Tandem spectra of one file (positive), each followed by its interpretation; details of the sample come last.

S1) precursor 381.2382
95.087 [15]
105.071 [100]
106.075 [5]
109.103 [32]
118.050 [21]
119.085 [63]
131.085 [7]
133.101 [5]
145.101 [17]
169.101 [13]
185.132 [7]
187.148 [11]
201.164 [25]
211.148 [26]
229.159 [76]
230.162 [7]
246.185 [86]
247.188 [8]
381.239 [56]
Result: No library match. No confident formula. Fragments with one fitting formula: 169.101 C13H13+, 145.101 C11H13+, 133.101 C10H13+, 131.085 C10H11+, 119.085 C9H11+, 118.050 C4H8NO3+. Elutes at 8.0 min.

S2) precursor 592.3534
59.049 [11] C3H7O+
87.044 [6] C4H7O2+
89.060 [31] C4H9O2+ (*CCOCCO)
103.038 [5] C4H7O3+
117.054 [100] C5H9O3+
133.086 [16] C6H13O3+ (*CCOCCOCCO)
140.107 [5]
161.081 [4] C7H13O4+
Result: Likely COC(=O)COCCOCCOCCOCCOCCOCCOCCOCCOCCOCCOCCO (C25H50O14, [M+NH4]+). Likely class: Carboxylic acids and derivatives. Estimated probability 0.73. Elutes at 8.1 min.
Ranked candidates for C25H50O14 [M+NH4]+: COC(=O)COCCOCCOCCOCCOCCOCCOCCOCCOCCOCCOCCO: 73%; none of these: 27%

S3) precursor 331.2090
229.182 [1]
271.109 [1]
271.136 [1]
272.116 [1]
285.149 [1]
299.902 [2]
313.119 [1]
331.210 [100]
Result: The ion is C15H32NaO6+. This ion alone may not settle the call. Elutes at 8.1 min.

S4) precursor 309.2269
57.033 [5] C3H5O+
59.049 [100] C3H7O+
117.091 [31] C6H13O2+ (loss of C9H20O4)
203.106 [6]
231.099 [4]
245.115 [4]
249.112 [6]
Result: Tentatively PPG (5), CC(O)COC(C)COC(C)COC(C)COC(C)CO (C15H32O6, [M+H]+). Likely class: Organooxygen compounds. A better scan would help confirm this. Estimated probability 0.56. Elutes at 8.1 min.
Ranked candidates for C15H32O6 [M+H]+: PPG (5), CC(O)COC(C)COC(C)COC(C)COC(C)CO: 56%; CC(O)COC(C)COCC(C)OCC(C)OCC(C)O: 5%; none of these: 39%

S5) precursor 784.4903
87.044 [24] C4H7O2+
89.060 [100] C4H9O2+ (*CCOCCO)
107.070 [12] C4H11O3+ (*OCCOCCO)
133.086 [53] C6H13O3+ (*CCOCCOCCO)
177.113 [4] C8H17O4+ (*CCOCCOCCOCCO)
Result: Likely HO-PEG17-OH, OCCOCCOCCOCCOCCOCCOCCOCCOCCOCCOCCOCCOCCOCCOCCOCCOCCO (C34H70O18, [M+NH4]+). Likely class: Organooxygen compounds. Estimated probability 0.86. Elutes at 8.3 min.
Ranked candidates for C34H70O18 [M+NH4]+: HO-PEG17-OH, OCCOCCOCCOCCOCCOCCOCCOCCOCCOCCOCCOCCOCCOCCOCCOCCOCCO: 86%; none of these: 14%

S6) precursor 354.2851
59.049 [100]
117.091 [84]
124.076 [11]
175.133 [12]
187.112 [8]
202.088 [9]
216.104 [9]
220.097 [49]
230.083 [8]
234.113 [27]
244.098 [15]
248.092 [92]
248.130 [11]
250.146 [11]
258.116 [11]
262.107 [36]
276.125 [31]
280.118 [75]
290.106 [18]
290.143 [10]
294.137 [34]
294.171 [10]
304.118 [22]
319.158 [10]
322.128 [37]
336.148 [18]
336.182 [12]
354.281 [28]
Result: Likely formula C17H36O6 ([M+NH4]+, ion C17H40NO6+). Much of the strong signal is not assigned to this ion. Elutes at 8.4 min.

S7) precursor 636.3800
59.049 [12] C3H7O+
87.044 [5] C4H7O2+
89.060 [31] C4H9O2+ (*CCOCCO)
117.055 [100] C5H9O3+
133.086 [15] C6H13O3+ (*CCOCCOCCO)
161.081 [5] C7H13O4+
Result: Likely COC(=O)COCCOCCOCCOCCOCCOCCOCCOCCOCCOCCOCCOCCO (C27H54O15, [M+NH4]+). Likely class: Carboxylic acids and derivatives. Estimated probability 0.74. Elutes at 8.4 min.
Ranked candidates for C27H54O15 [M+NH4]+: COC(=O)COCCOCCOCCOCCOCCOCCOCCOCCOCCOCCOCCOCCO: 74%; O=C(O)CCOCCOCCOCCOCCOCCOCCOCCOCCOCCOCCOCCOCCO: 6%; none of these: 20%

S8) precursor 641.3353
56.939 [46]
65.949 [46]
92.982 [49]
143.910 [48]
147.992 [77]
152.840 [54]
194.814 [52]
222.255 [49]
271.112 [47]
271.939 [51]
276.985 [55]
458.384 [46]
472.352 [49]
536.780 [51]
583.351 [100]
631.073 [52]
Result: The ion is C27H54NaO15+. This ion alone may not settle the call. Elutes at 8.4 min.

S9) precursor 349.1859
59.049 [67] C3H7O+
99.008 [34] C4H3O3+
117.018 [10] C4H5O4+
117.091 [13] C6H13O2+
157.050 [100] C7H9O4+ (loss of C9H20O4)
173.097 [12] C12H13O+ (loss of C4H16O7)
187.074 [10] C12H11O2+ (loss of C4H18O6)
199.111 [12]
201.090 [11] C13H13O2+ (loss of C3H16O6)
215.107 [16] C14H15O2+ (loss of C2H14O6)
227.106 [10]
229.084 [16]
229.120 [15]
243.100 [16]
243.136 [14]
257.116 [16]
257.153 [10]
261.112 [11] C15H17O4+ (loss of CH12O4)
271.132 [16]
285.148 [11]
289.110 [17]
289.146 [12]
303.126 [11]
303.161 [12]
317.112 [10]
317.147 [14]
331.158 [16]
349.182 [50] C16H29O8+ (precursor)
Result: Likely formula C16H28O8 ([M+H]+, ion C16H29O8+). Estimated probability 0.88. Elutes at 8.4 min.

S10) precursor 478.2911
102.066 [11] C3H8N3O+
436.270 [4] C24H38NO6+ (loss of CH2N2)
443.265 [4]
460.200 [5]
460.228 [7]
460.281 [94] C25H38N3O5+ (loss of H2O)
461.284 [33]
478.291 [100] C25H40N3O6+ (precursor)
Result: Likely formula C25H39N3O6 ([M+H]+, ion C25H40N3O6+). A better scan would help confirm this. Estimated probability 0.81. Elutes at 8.5 min.

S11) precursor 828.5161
87.044 [22] C4H7O2+
89.059 [100] C4H9O2+
107.070 [7] C4H11O3+
131.070 [4] C6H11O3+
133.086 [57] C6H13O3+
177.113 [7] C8H17O4+
Result: Tentatively OCCOCCOCCOCCOCCOCCOCCOCCOCCOCCOCCOCCOCCOCCOCCOCCOCCOCCO (C36H74O19, [M+NH4]+). Likely class: Organooxygen compounds. Estimated probability 0.69. Elutes at 8.5 min.
Ranked candidates for C36H74O19 [M+NH4]+: OCCOCCOCCOCCOCCOCCOCCOCCOCCOCCOCCOCCOCCOCCOCCOCCOCCOCCO: 69%; none of these: 31%

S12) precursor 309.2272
57.033 [6] C3H5O+
59.049 [100] C3H7O+
117.091 [18] C6H13O2+ (loss of C9H20O4)
149.024 [6]
189.055 [4]
189.091 [6]
203.107 [6]
217.122 [4]
231.101 [7]
249.112 [6]
Result: Likely formula C15H32O6 ([M+H]+, ion C15H33O6+). Likely class: Organooxygen compounds. Estimated probability 0.89. Elutes at 8.6 min.
Ranked candidates for C15H32O6 [M+H]+: PPG (5), CC(O)COC(C)COC(C)COC(C)COC(C)CO: 24%; none of these: 76%

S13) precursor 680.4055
59.049 [13] C3H7O+
87.044 [6] C4H7O2+
89.059 [30] C4H9O2+
117.055 [100] C5H9O3+
118.058 [4]
133.086 [15] C6H13O3+
161.081 [4] C7H13O4+
Result: Tentatively COC(=O)COCCOCCOCCOCCOCCOCCOCCOCCOCCOCCOCCOCCOCCO (C29H58O16, [M+NH4]+). Likely class: Carboxylic acids and derivatives. Estimated probability 0.68. Elutes at 8.7 min.
Ranked candidates for C29H58O16 [M+NH4]+: COC(=O)COCCOCCOCCOCCOCCOCCOCCOCCOCCOCCOCCOCCOCCO: 68%; O=C(O)CCOCCOCCOCCOCCOCCOCCOCCOCCOCCOCCOCCOCCOCCO: 3%; none of these: 29%

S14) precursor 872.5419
87.044 [25] C4H7O2+
89.060 [100] C4H9O2+ (*CCOCCO)
107.070 [6] C4H11O3+ (*OCCOCCO)
133.086 [59] C6H13O3+ (*CCOCCOCCO)
177.111 [6] C8H17O4+ (*CCOCCOCCOCCO)
Result: Likely OCCOCCOCCOCCOCCOCCOCCOCCOCCOCCOCCOCCOCCOCCOCCOCCOCCOCCOCCO (C38H78O20, [M+NH4]+). Likely class: Organooxygen compounds. Estimated probability 0.72. Elutes at 8.7 min.
Ranked candidates for C38H78O20 [M+NH4]+: OCCOCCOCCOCCOCCOCCOCCOCCOCCOCCOCCOCCOCCOCCOCCOCCOCCOCCOCCO: 72%; none of these: 28%

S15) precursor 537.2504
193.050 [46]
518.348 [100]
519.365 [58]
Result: Tentative composition C22H42NaO13+. This ion alone may not settle the call. Elutes at 8.8 min.

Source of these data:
Source given for the study: environmental samples
MS platform: Q Exactive
Study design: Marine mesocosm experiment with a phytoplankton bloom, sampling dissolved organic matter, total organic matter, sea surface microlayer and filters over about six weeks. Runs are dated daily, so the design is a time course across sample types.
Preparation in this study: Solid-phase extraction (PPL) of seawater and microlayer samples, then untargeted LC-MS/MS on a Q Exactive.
Material: total organic matter
Setting: seaspray mesocosm
Extract: solid-phase extraction (PPL)
Dataset: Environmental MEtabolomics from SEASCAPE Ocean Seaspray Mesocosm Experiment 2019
